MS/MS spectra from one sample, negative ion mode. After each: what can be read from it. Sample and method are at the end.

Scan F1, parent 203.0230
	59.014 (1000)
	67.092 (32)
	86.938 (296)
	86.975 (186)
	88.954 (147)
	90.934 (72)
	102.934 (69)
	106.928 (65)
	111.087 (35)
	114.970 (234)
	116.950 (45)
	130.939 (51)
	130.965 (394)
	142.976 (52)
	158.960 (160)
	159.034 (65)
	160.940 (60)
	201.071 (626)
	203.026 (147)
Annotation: Likely inorganic or metal-containing ion. Confidence 0.80. The spectrum may be mixed. Elutes at 6.4 min. CE 40.

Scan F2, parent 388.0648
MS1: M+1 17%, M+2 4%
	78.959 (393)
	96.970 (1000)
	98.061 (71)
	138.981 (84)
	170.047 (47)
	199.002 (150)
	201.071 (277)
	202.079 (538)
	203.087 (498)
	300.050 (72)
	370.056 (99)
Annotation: [M-H]- of C11H20NO12P; best candidate, uncertain: 5-N-Acetyl-9-O-phospho-neuraminic acid, CC(=O)NC1C(O)CC(O)(C(=O)O)OC1C(O)C(O)COP(=O)(O)O. Class: Organooxygen compounds. Confidence 0.65. Elutes at 6.4 min. CE 40.
Possible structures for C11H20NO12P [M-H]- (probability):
  5-N-Acetyl-9-O-phospho-neuraminic acid, CC(=O)NC1C(O)CC(O)(C(=O)O)OC1C(O)C(O)COP(=O)(O)O: 65%
  CC(=O)NC(C(O)CC(=O)C(=O)O)C(O)C(O)C(O)COP(=O)(O)O: 14%
  none of these: 21%
Peaks:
  78.959 O3P-
  96.970 H2O4P-
  98.061 C5H8NO-
  138.981 C2H4O5P-
  170.047 C7H8NO4-
  199.002 C4H8O7P-
  300.050 C8H15NO9P-
  370.056 C11H17NO11P-

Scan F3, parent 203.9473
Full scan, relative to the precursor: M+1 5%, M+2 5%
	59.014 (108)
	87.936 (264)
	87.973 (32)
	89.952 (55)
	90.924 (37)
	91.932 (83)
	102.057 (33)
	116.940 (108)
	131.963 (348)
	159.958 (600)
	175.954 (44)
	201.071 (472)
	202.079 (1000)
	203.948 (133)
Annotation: Losses from the precursor: CO2 to 159.958. Elutes at 6.4 min. CE 40.

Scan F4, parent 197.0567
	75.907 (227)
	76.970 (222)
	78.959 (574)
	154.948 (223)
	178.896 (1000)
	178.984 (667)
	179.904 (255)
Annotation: Best ion formula, uncertain: C8H9N2O4-. Much of the strong signal is not assigned to this ion. The spectrum may be mixed. Elutes at 6.7 min. CE 40.

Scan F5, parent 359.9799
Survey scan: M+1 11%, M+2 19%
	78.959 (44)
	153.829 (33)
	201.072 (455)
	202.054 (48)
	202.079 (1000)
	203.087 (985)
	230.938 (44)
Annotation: Formula candidates: C17H12BrClNO- (score 0.57, explains 77%). If right, neutral C17H13BrClNO, [M-H]-. Elutes at 6.7 min. CE 40.

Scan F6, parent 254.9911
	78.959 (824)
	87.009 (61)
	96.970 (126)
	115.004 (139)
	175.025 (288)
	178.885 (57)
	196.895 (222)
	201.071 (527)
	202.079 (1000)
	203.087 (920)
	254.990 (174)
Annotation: Best ion formula, uncertain: C6H8O9P-. This ion alone may not settle the call. The spectrum may be mixed. Elutes at 6.3 min. CE 40.

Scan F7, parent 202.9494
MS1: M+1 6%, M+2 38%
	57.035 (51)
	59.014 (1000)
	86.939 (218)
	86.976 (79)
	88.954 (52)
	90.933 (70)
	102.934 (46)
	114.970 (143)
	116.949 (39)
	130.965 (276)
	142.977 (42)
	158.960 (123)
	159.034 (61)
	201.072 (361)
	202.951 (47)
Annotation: Losses from the precursor: CO2 to 158.960. Elutes at 6.5 min. CE 40.

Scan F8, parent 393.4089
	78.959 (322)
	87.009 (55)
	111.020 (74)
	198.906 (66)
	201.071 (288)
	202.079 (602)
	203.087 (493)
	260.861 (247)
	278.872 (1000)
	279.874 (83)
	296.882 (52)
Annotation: By mass alone: 111.020 C4H3N2O2-, 87.009 C3H3O3-. The spectrum may be mixed. Elutes at 6.4 min. CE 40.

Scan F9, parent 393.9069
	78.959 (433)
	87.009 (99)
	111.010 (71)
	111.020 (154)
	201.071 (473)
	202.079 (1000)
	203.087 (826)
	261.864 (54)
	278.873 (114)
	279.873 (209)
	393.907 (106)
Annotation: By mass alone: 111.020 C4H3N2O2-, 87.009 C3H3O3-. The spectrum may be mixed. Elutes at 6.4 min. CE 40.

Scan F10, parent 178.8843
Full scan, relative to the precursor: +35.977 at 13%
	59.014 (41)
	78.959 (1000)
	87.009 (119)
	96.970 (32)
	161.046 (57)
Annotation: No annotation. Elutes at 6.5 min. CE 40.

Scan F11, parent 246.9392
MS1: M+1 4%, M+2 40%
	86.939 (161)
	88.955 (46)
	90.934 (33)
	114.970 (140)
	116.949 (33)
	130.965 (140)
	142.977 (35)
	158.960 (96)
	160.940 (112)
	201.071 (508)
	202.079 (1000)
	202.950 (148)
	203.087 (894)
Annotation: Losses from the precursor: CO2 to 202.950, C3H2O3 to 160.940. Elutes at 6.4 min. CE 40.

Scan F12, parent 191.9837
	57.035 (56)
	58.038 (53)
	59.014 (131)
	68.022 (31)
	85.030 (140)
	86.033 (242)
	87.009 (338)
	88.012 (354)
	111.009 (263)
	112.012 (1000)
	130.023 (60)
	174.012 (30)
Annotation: By mass alone: 87.009 C3H3O3-, 59.014 C2H3O2-. The spectrum may be mixed. Elutes at 6.4 min. CE 40.

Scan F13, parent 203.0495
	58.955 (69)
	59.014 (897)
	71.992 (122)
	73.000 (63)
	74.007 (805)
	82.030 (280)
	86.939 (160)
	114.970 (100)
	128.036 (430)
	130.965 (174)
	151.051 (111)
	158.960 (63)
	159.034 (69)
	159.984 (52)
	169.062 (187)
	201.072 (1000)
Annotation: Losses from the precursor: C5H7NO3 to 74.007. By mass alone: 169.062 C7H9N2O3-, 128.036 C5H6NO3-, 82.030 C4H4NO-, 59.014 C2H3O2-. The spectrum may be mixed. Elutes at 6.6 min. CE 40.

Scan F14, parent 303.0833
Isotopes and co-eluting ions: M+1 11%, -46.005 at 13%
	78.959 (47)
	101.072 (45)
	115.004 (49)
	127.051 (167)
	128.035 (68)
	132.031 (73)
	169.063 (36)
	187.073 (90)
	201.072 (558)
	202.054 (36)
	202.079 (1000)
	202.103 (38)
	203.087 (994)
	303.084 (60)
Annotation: Losses from the precursor: C6H8O6 to 127.051. By mass alone: 128.035 C5H6NO3-, 127.051 C5H7N2O2-. Formula candidates: C17H13F2O3- (score 0.10, explains 53%). Elutes at 6.3 min. CE 40.

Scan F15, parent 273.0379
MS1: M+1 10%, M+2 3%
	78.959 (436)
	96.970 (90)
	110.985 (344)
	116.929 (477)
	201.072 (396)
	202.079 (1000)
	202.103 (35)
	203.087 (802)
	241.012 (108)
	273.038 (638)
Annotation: Likely formula C7H15O9P ([M-H]-, ion C7H14O9P-). Much of the strong signal is not assigned to this ion. Elutes at 6.5 min. CE 40.

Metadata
Mass spectrometer: Thermo Orbitrap Exploris 120
Preparation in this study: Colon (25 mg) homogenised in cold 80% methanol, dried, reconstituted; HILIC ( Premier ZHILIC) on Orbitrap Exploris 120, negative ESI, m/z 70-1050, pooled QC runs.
Run details: run type: pooled QC; chromatography: HILIC; Premier ZHILIC column (2.1 × 100 mm, 1.7 μm); material: Colon
Dataset: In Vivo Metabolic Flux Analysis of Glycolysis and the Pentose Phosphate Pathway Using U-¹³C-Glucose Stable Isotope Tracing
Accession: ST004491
